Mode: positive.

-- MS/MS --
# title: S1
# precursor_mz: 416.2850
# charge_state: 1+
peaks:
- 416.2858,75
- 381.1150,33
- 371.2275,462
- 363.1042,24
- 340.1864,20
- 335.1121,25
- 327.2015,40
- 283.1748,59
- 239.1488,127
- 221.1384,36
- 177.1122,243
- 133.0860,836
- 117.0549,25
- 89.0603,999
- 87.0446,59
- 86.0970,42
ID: Likely formula C18H38O9 ([M+NH4]+, ion C18H42NO9+). Class: Organooxygen compounds. RT = 3.3 min.
Structure candidates for C18H38O9 [M+NH4]+, most likely first: 0.41 3,6,9,12,15,18,21,24-octaoxahexacosan-1-ol, CCOCCOCCOCCOCCOCCOCCOCCOCCO | 0.59 other
Fragment ions: 87.0446 = C4H7O2+ | 89.0603 = C4H9O2+ | 177.1122 = C8H17O4+ | 239.1488 = C10H23O6+ | 327.2015 = C14H31O8+ loss of C4H11NO | 416.2858 = C18H42NO9+ precursor

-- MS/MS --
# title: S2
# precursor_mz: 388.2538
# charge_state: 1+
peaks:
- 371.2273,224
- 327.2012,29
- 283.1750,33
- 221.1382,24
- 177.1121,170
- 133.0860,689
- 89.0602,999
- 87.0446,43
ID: Tentatively Octaethylene glycol, OCCOCCOCCOCCOCCOCCOCCOCCO (C16H34O9, [M+NH4]+). Class: Organooxygen compounds. RT = 3.1 min.
Structure candidates for C16H34O9 [M+NH4]+, most likely first: 0.56 Octaethylene glycol, OCCOCCOCCOCCOCCOCCOCCOCCO | 0.44 other
Fragment ions: 87.0446 = C4H7O2+ | 89.0602 = C4H9O2+ | 177.1121 = C8H17O4+

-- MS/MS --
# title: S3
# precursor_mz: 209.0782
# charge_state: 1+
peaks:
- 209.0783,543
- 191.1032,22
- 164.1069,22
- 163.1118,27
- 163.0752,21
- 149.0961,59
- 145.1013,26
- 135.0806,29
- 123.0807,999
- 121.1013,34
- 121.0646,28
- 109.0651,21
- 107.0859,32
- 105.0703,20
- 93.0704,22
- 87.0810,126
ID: Likely formula C9H14O4 ([M+Na]+, ion C9H14NaO4+). RT = 3.0 min.
Fragment ions: 87.0810 = C5H11O+ | 209.0783 = C9H14NaO4+ precursor

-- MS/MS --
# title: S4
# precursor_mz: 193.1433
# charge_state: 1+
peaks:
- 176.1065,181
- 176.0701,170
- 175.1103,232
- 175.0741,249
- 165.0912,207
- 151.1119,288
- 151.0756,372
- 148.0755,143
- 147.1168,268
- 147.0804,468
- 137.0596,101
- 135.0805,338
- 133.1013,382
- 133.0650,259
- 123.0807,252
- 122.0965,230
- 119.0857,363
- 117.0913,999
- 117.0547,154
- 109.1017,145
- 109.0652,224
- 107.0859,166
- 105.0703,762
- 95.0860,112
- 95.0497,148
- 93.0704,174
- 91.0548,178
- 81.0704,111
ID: Likely formula C9H20O4 ([M+H]+, ion C9H21O4+). RT = 3.3 min

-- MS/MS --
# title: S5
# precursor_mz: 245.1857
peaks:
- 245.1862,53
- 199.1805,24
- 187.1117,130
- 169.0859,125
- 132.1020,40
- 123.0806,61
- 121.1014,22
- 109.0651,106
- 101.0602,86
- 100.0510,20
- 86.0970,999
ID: [M+H]+ of C12H24N2O3; a weak lead is Leucylleucine, CC(C)CC(N)C(=O)NC(CC(C)C)C(=O)O or something close to it. Class: Carboxylic acids and derivatives. RT = 3.3 min.
Fragment ions: 86.0970 = C5H12N+ | 101.0602 = C5H9O2+ | 109.0651 = C7H9O+ | 245.1862 = C12H25N2O3+ precursor

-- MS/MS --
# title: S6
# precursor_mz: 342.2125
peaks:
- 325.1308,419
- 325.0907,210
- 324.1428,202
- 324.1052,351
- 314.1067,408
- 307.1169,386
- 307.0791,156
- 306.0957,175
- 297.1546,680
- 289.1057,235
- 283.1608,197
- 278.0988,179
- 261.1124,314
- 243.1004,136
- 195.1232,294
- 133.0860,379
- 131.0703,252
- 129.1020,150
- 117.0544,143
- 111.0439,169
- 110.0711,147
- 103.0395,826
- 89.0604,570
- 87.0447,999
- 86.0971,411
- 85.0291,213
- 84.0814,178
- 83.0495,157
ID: Composition C14H32NO8+; not identified further. A better scan would help confirm this. RT = 3.0 min.
Fragment ions: 83.0495 = C5H7O+ | 85.0291 = C4H5O2+ | 87.0447 = C4H7O2+ | 89.0604 = C4H9O2+ | 103.0395 = C4H7O3+ | 111.0439 = C6H7O2+ | 117.0544 = C5H9O3+ | 131.0703 = C6H11O3+ | 195.1232 = C8H19O5+ | 297.1546 = C12H25O8+ loss of C2H7N

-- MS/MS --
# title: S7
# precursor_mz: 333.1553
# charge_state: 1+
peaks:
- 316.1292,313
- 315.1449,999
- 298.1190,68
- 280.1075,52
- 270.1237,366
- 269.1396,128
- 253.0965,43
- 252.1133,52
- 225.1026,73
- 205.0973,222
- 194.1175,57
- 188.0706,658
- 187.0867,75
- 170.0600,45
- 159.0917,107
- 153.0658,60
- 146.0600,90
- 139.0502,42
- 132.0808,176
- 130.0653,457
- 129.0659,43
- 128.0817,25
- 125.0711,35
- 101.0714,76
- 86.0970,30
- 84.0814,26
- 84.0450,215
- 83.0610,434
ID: Composition C16H21N4O4+; not identified further. RT = 3.2 min.
Fragment ions: 83.0610 = C4H7N2+ | 84.0450 = C4H6NO+ | 101.0714 = C4H9N2O+ | 129.0659 = C5H9N2O2+ | 130.0653 = C9H8N+ | 132.0808 = C9H10N+ | 139.0502 = C6H7N2O2+ | 146.0600 = C9H8NO+ | 153.0658 = C7H9N2O2+ | 159.0917 = C10H11N2+ | 170.0600 = C11H8NO+ | 187.0867 = C11H11N2O+ | 188.0706 = C11H10NO2+ | 194.1175 = C11H16NO2+ | 205.0973 = C11H13N2O2+ | 225.1026 = C14H13N2O+ | 252.1133 = C15H14N3O+ loss of CH7NO3 | 269.1396 = C15H17N4O+ loss of CH2O2 + H2O | 270.1237 = C15H16N3O2+ loss of CH5NO2 | 298.1190 = C16H16N3O3+ loss of H2O + NH3 | 316.1292 = C16H18N3O4+ loss of NH3

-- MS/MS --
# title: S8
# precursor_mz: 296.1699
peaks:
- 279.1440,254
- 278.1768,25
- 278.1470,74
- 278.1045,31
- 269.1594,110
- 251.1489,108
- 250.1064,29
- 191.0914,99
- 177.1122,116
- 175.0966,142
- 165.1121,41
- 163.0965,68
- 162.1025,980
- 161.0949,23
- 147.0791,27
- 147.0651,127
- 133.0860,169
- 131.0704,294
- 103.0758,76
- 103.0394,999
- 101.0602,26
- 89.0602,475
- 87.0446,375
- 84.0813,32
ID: Mass differences fit NH3 to 279.1440, HCN to 269.1594, CH3NO to 251.1489. By mass alone: 131.0704 C6H11O3+, 103.0758 C5H11O2+, 103.0394 C4H7O3+, 89.0602 C4H9O2+, 87.0446 C4H7O2+. RT = 3.5 min

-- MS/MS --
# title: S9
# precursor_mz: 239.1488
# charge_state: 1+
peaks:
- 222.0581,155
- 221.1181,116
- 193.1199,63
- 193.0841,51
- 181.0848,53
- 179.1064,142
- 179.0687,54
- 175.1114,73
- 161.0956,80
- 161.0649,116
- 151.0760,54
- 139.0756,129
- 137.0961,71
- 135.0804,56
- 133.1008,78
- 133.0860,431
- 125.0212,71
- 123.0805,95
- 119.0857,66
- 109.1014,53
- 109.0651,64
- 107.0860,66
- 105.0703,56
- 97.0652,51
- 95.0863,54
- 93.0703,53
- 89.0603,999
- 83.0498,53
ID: [M+H]+ of C10H22O6; a weak lead is pentaethylene glycol, OCCOCCOCCOCCOCCO or something close to it. RT = 2.9 min.
Structure candidates for C10H22O6 [M+H]+, most likely first: 0.43 pentaethylene glycol, OCCOCCOCCOCCOCCO | 0.57 other
Fragment ions: 83.0498 = C5H7O+ | 89.0603 = C4H9O2+ | 93.0703 = C7H9+ | 95.0863 = C7H11+ | 97.0652 = C6H9O+ | 105.0703 = C8H9+ | 107.0860 = C8H11+ | 109.0651 = C7H9O+ | 109.1014 = C8H13+ | 119.0857 = C9H11+ | 139.0756 = C8H11O2+ | 151.0760 = C9H11O2+ loss of CH12O4

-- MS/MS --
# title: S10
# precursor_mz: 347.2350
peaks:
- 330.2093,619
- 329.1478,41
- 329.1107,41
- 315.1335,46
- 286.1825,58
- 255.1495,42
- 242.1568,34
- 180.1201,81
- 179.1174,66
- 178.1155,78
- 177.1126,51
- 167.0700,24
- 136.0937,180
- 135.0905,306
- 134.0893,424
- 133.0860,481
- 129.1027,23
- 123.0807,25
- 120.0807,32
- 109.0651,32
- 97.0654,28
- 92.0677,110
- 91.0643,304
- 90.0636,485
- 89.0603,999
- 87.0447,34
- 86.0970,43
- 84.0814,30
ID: Mass differences fit NH3 to 330.2093. By mass alone: 89.0603 C4H9O2+. RT = 3.2 min

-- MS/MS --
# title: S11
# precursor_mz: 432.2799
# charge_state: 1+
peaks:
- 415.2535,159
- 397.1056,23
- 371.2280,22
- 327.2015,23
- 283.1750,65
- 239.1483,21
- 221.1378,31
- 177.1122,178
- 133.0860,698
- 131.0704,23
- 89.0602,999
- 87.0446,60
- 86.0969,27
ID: Tentatively Nonaethylene glycol, OCCOCCOCCOCCOCCOCCOCCOCCOCCO (C18H38O10, [M+NH4]+). Class: Organooxygen compounds. RT = 3.2 min.
Structure candidates for C18H38O10 [M+NH4]+, most likely first: 0.56 Nonaethylene glycol, OCCOCCOCCOCCOCCOCCOCCOCCOCCO | 0.44 other
Fragment ions: 87.0446 = C4H7O2+ | 89.0602 = C4H9O2+ | 177.1122 = C8H17O4+ | 283.1750 = C12H27O7+

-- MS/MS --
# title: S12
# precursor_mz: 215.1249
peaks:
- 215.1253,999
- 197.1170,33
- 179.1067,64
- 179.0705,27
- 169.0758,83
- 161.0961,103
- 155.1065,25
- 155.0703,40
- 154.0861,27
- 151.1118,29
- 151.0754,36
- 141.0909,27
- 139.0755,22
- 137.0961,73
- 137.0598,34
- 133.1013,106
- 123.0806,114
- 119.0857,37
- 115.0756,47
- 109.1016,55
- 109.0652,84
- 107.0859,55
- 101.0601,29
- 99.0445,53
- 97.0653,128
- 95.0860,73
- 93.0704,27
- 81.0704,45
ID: Likely formula C9H20O4 ([M+Na]+, ion C9H20NaO4+). Another ion of the same compound would help confirm this. RT = 3.2 min.
Fragment ions: 81.0704 = C6H9+ | 93.0704 = C7H9+ | 95.0860 = C7H11+ | 97.0653 = C6H9O+ | 99.0445 = C5H7O2+ | 101.0601 = C5H9O2+ | 107.0859 = C8H11+ | 109.0652 = C7H9O+ | 109.1016 = C8H13+ | 115.0756 = C6H11O2+ | 119.0857 = C9H11+ loss of H9NaO4 | 141.0909 = C8H13O2+ loss of CH7NaO2 | 155.1065 = C9H15O2+ loss of H5NaO2 | 215.1253 = C9H20NaO4+ precursor

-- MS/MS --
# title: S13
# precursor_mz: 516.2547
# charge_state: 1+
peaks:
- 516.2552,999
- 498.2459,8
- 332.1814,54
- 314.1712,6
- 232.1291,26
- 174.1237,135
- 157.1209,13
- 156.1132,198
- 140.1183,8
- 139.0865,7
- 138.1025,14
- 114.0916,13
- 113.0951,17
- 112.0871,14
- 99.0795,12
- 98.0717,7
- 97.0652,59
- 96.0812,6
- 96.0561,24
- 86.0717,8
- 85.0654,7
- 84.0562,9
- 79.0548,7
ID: By mass alone: 156.1132 C7H14N3O+, 114.0916 C6H12NO+, 112.0871 C5H10N3+, 97.0652 C6H9O+, 96.0561 C4H6N3+. RT = 3.3 min

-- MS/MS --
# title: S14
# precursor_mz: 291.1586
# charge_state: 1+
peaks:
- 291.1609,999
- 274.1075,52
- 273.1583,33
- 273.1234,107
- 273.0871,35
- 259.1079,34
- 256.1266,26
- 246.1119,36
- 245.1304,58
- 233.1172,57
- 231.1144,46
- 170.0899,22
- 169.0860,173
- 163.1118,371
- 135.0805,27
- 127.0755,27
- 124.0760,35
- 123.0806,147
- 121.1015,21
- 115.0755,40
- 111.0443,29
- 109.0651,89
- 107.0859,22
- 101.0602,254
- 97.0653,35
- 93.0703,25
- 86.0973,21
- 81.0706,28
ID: Formula candidates: C17H23O4+, score 0.55. Top candidate: [M+H]+ of C17H22O4. If C17H23O4+: assigned ions: 233.1172 C14H17O3+, 169.0860 C9H13O3+, 163.1118 C11H15O+, 127.0755 C7H11O2+, 115.0755 C6H11O2+, 111.0443 C6H7O2+, 109.0651 C7H9O+, 107.0859 C8H11+, 101.0602 C5H9O2+, 97.0653 C6H9O+, 93.0703 C7H9+, 81.0706 C6H9+. RT = 3.2 min

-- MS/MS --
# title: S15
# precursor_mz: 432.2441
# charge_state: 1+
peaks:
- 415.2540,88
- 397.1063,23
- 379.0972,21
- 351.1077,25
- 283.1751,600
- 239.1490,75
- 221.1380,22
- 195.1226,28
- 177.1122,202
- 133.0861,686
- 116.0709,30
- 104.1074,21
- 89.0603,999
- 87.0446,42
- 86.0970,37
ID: Best ion formula, uncertain: C17H38NO11+. RT = 3.0 min.
Structure candidates for C17H34O11 [M+NH4]+, most likely first: 0.09 OCCOCCOCCOCCOCCOCCOC1OCC(O)C(O)C1O (in silico) | 0.08 O=C(O)OCCOCCOCCOCCOCCOCCOCCOCCO | 0.04 OCCOCCOCCOCCOCCOCCOC1OC(CO)C(O)C1O (in silico) | 0.79 other
Fragment ions: 87.0446 = C4H7O2+ | 89.0603 = C4H9O2+ | 177.1122 = C8H17O4+ | 239.1490 = C10H23O6+ | 283.1751 = C12H27O7+

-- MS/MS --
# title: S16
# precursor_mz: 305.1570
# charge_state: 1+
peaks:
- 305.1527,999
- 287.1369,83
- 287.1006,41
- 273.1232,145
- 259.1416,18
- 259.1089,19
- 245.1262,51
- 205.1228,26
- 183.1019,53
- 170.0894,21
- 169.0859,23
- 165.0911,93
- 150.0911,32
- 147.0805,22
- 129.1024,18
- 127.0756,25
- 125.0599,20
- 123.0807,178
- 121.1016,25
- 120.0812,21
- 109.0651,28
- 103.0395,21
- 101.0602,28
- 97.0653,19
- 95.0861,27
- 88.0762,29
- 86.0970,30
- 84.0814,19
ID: By mass alone: 147.0805 C10H11O+, 129.1024 C6H13N2O+, 127.0756 C7H11O2+, 125.0599 C7H9O2+, 120.0812 C8H10N+, 109.0651 C7H9O+, 103.0395 C4H7O3+, 101.0602 C5H9O2+, 97.0653 C6H9O+, 95.0861 C7H11+, 88.0762 C4H10NO+, 86.0970 C5H12N+, 84.0814 C5H10N+. RT = 3.1 min

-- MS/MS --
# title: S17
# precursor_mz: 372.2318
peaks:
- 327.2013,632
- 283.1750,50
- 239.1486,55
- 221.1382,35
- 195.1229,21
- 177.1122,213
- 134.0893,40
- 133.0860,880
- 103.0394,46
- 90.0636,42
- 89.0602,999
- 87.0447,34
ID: Best ion formula, uncertain: C17H31N4O5+. The selected precursor is its M+1 isotope peak. RT = 3.3 min

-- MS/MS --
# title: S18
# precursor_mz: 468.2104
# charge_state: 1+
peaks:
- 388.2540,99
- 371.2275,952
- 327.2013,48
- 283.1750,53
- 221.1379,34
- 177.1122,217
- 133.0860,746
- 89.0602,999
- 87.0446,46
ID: Tentatively O=S(=O)(O)OCCOCCOCCOCCOCCOCCOCCOCCO (C16H34O12S, [M+NH4]+). Class: Organic sulfuric acids and derivatives. RT = 3.1 min.
Structure candidates for C16H34O12S [M+NH4]+, most likely first: 0.66 O=S(=O)(O)OCCOCCOCCOCCOCCOCCOCCOCCO | 0.34 other
Fragment ions: 87.0446 = C4H7O2+ | 89.0602 = C4H9O2+ | 177.1122 = C8H17O4+

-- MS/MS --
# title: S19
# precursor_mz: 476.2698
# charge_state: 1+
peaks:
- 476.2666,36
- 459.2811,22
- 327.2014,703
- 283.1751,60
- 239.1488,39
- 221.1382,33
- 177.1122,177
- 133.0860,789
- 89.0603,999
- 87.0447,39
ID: Likely formula C19H38O12 ([M+NH4]+, ion C19H42NO12+). RT = 3.3 min.
Structure candidates for C19H38O12 [M+NH4]+, most likely first: 0.14 OCCOCCOCCOCCOCCOCCOCCOC1OCC(O)C(O)C1O (in silico) | 0.03 OCCOCCOCCOCCOCCOCCOCCOC1OC(CO)C(O)C1O (in silico) | 0.83 other
Fragment ions: 89.0603 = C4H9O2+ | 177.1122 = C8H17O4+ | 283.1751 = C12H27O7+ | 327.2014 = C14H31O8+ | 476.2666 = C19H42NO12+ precursor

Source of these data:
Source given for the study: environmental samples
Acquired on: Q Exactive
Extract: PPL solid-phase extraction
Material: seawater dissolved organic matter
Method: positive mode
Data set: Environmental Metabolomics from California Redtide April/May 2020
